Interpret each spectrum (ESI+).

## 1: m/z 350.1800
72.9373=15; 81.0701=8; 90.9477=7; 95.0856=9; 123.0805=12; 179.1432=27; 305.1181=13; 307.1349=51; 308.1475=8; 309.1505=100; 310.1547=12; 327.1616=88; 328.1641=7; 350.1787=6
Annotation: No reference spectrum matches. No formula scored well. Low-mass fragments fit 123.0805 C8H11O+, 95.0856 C7H11+, 81.0701 C6H9+. Elutes at 462 s.

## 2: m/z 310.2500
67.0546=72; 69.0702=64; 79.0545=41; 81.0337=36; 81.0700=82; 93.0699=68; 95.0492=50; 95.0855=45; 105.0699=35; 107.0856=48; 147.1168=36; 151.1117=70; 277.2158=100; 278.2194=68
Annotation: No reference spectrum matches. No formula scored well. Low-mass fragments fit 151.1117 C10H15O+, 147.1168 C11H15+, 107.0856 C8H11+, 105.0699 C8H9+, 95.0855 C7H11+, 95.0492 C6H7O+, 93.0699 C7H9+, 81.0700 C6H9+, 81.0337 C5H5O+, 79.0545 C6H7+, 69.0702 C5H9+, 67.0546 C5H7+. Elutes at 455 s.

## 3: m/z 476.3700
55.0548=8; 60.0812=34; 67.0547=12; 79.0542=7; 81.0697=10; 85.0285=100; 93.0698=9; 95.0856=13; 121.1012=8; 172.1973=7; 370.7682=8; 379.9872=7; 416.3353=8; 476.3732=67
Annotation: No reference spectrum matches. Formula candidates: C24H50N3O6+, score 0.47. Low-mass fragments fit 121.1012 C9H13+, 95.0856 C7H11+, 93.0698 C7H9+, 85.0285 C4H5O2+, 81.0697 C6H9+, 79.0542 C6H7+, 67.0547 C5H7+, 60.0812 C3H10N+, 55.0548 C4H7+. Elutes at 412 s.

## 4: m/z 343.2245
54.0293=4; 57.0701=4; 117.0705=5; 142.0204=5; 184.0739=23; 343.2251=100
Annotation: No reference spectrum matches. No formula scored well. Low-mass fragments fit 117.0705 C9H9+, 57.0701 C4H9+. Elutes at 451 s.

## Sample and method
Species: Mus musculus
MS platform: Q Exactive
Method: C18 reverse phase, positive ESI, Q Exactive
Sex: female
Extract: methanol-water (1:1)
Material: adrenal gland
Data set: ABX 3D Mouse Plates 17-21
Accession: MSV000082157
